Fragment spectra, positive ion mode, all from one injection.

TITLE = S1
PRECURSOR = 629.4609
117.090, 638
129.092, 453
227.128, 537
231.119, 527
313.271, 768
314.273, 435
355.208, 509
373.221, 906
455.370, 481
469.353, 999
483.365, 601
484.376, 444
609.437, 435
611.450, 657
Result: Precursor loses H2O to 611.450. Ranked ion formulas (unconfirmed): C36H61N4O5+ (92% of fragment height). RT 8.1 min.

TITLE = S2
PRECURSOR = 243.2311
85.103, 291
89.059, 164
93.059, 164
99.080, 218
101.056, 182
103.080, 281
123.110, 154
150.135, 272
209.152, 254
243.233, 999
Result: C15H31O2+; most likely C15H30O2 as [M+H]+. No structure assigned. RT 7.3 min.

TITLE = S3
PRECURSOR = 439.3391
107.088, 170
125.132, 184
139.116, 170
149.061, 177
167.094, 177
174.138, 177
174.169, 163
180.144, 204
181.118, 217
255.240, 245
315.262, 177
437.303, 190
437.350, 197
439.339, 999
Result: Low-mass fragments fit 174.169 C7H20N5+, 125.132 C9H17+. RT 8.2 min.

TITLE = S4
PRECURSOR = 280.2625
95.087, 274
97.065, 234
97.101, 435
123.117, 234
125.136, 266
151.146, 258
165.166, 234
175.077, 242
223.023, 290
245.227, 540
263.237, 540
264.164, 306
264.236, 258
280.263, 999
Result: Tentatively the lipid FA 18:2 amide (C18H33NO, [M+H]+). RT 6.8 min.

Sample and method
Organism listed for the study: Homo sapiens
MS platform: maXis
Run details: material: shirt swab; time: Week 11; method: reverse phase C18, positive ESI, Maxis Impact II
Title: Lululemon clothes study
Keywords: clothes, beauty
Accession: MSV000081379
